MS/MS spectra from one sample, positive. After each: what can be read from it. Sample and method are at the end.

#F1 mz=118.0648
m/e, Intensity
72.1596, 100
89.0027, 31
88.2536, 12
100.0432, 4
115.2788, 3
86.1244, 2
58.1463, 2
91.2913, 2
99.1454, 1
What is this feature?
Ion formula probably C8H8N+. A better scan would help confirm this. Much of the strong signal is not assigned to this ion. Eluted at 530 s.

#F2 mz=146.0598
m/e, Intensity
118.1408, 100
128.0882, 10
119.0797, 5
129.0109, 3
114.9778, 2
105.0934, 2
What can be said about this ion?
Ion formula probably C9H8NO+. A better scan would help confirm this. Much of the strong signal is not assigned to this ion. Eluted at 540 s.

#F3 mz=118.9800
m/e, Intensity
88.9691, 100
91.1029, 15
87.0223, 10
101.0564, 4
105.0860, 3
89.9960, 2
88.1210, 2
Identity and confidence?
Likely inorganic or metal-containing ion. A better scan would help confirm this. Eluted at 544 s.

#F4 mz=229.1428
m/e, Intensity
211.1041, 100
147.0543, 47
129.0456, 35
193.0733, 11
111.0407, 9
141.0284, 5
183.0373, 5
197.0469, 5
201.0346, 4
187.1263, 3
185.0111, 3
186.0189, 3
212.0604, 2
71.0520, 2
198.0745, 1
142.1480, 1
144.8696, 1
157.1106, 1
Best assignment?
Composition C12H21O4+; not identified further. A better scan would help confirm this. Much of the strong signal is not assigned to this ion. Eluted at 552 s.

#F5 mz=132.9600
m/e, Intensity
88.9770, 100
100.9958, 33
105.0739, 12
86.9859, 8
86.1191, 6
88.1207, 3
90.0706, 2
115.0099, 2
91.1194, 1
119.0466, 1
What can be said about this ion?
Likely inorganic or metal-containing ion. A better scan would help confirm this. Eluted at 554 s.

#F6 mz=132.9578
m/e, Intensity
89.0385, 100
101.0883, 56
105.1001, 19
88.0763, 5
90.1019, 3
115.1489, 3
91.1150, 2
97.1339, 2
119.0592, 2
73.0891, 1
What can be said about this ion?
Likely inorganic or metal-containing ion. A better scan would help confirm this. Eluted at 572 s.

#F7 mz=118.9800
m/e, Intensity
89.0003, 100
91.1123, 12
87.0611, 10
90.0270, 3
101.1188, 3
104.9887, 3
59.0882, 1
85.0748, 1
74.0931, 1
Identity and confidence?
Likely inorganic or metal-containing ion. A better scan would help confirm this. Eluted at 585 s.

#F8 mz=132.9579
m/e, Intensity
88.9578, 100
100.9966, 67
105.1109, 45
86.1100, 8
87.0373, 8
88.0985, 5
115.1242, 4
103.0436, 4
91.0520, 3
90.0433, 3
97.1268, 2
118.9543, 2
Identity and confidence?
Likely inorganic or metal-containing ion. A better scan would help confirm this. Eluted at 599 s.

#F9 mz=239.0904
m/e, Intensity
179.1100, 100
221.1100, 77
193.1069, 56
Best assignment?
Ion formula probably C12H15O5+. A better scan would help confirm this. Much of the strong signal is not assigned to this ion. Eluted at 612 s.

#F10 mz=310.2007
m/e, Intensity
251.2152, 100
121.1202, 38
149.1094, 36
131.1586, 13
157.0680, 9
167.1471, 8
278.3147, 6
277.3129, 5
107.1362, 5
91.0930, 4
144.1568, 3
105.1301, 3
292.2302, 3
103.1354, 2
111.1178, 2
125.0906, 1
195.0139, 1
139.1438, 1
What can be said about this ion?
Ion formula probably C15H29NNaO4+. This ion alone may not settle the call. Much of the strong signal is not assigned to this ion. Eluted at 621 s.

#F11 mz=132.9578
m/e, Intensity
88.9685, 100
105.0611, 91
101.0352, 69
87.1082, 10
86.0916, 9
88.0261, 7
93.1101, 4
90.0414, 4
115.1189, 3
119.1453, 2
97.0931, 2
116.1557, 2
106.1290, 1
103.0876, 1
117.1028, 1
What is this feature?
Likely inorganic or metal-containing ion. A better scan would help confirm this. Eluted at 625 s.

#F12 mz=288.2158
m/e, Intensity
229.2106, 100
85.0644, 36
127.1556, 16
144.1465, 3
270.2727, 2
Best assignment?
Ion formula probably C15H30NO4+. A better scan would help confirm this. Much of the strong signal is not assigned to this ion. Eluted at 628 s.

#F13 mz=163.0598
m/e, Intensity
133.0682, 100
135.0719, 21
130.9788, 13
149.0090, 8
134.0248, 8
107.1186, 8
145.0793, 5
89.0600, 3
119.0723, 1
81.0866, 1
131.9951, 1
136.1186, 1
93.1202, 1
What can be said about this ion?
Ion formula probably C6H11O5+. A better scan would help confirm this. Much of the strong signal is not assigned to this ion. Eluted at 631 s.

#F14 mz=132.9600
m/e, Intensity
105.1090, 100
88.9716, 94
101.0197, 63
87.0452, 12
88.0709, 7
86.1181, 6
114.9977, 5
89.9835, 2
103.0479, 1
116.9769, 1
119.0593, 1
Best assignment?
Likely inorganic or metal-containing ion. A better scan would help confirm this. Eluted at 634 s.

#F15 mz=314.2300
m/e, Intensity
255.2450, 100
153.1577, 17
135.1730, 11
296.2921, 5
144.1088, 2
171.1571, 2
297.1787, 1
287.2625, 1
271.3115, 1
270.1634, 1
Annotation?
Ion formula probably C17H32NO4+. A better scan would help confirm this. Much of the strong signal is not assigned to this ion. Eluted at 651 s.

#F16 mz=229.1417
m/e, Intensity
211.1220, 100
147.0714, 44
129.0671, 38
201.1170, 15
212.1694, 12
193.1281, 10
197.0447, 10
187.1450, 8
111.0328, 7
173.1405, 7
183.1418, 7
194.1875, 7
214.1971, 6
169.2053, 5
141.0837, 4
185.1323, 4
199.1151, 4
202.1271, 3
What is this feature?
Ion formula probably C12H21O4+. A better scan would help confirm this. Much of the strong signal is not assigned to this ion. Eluted at 662 s.

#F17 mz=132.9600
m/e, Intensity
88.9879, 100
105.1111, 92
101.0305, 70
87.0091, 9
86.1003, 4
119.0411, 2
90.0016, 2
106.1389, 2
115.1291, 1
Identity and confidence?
Likely inorganic or metal-containing ion. A better scan would help confirm this. Eluted at 672 s.

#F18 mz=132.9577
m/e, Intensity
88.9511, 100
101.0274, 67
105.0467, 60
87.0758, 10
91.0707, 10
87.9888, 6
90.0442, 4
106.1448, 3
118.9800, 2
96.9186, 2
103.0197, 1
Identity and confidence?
Likely inorganic or metal-containing ion. A better scan would help confirm this. Eluted at 676 s.

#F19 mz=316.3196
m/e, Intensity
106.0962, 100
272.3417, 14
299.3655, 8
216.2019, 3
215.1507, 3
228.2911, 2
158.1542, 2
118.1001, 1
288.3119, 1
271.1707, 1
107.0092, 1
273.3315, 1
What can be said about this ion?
Ion formula probably C19H42NO2+. A better scan would help confirm this. Much of the strong signal is not assigned to this ion. Eluted at 677 s.

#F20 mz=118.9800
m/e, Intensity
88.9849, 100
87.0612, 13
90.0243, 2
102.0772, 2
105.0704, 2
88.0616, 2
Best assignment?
Likely inorganic or metal-containing ion. A better scan would help confirm this. Eluted at 681 s.

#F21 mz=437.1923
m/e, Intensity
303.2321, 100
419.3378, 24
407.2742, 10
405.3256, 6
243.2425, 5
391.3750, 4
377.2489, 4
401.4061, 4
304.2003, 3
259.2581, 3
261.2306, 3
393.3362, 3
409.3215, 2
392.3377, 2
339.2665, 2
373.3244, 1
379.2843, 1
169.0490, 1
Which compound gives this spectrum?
Ion formula probably C24H30NaO6+. This ion alone may not settle the call. Much of the strong signal is not assigned to this ion. Eluted at 687 s.

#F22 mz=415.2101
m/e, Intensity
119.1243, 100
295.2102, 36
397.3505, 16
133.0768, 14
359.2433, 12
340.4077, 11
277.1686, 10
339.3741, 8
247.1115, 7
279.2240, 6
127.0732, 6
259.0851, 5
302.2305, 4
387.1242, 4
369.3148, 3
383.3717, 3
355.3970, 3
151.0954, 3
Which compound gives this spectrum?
Ion formula probably C24H31O6+. A better scan would help confirm this. Much of the strong signal is not assigned to this ion. Eluted at 697 s.

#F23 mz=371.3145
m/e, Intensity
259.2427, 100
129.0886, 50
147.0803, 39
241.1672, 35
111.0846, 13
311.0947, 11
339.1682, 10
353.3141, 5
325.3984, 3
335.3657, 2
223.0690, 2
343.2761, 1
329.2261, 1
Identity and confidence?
Ion formula probably C22H43O4+. A better scan would help confirm this. Eluted at 697 s.
Peaks:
- 147.0803 C10H11O+
- 259.2427 C19H31+ (loss of C3H12O4)

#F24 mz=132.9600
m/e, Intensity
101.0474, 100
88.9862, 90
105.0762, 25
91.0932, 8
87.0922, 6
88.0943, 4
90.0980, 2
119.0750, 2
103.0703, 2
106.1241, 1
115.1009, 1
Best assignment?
Likely inorganic or metal-containing ion. A better scan would help confirm this. Eluted at 702 s.

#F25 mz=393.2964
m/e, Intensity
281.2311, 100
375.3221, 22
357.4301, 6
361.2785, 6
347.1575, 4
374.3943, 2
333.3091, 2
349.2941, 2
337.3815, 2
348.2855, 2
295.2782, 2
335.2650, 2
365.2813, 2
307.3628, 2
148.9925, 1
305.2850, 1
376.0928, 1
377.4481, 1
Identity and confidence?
Ion formula probably C22H42NaO4+. This ion alone may not settle the call. Much of the strong signal is not assigned to this ion. Eluted at 708 s.

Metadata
Sample origin: Homo sapiens
Acquired on: LTQ Orbitrap Velos (Thermo Scientific)
Run details: material: maternal plasma
Data set: MetaboLights MTBLS146 - GNPS Pregnancy-Induced Metabolic Phenotype Variations in Maternal Plasma
Accession: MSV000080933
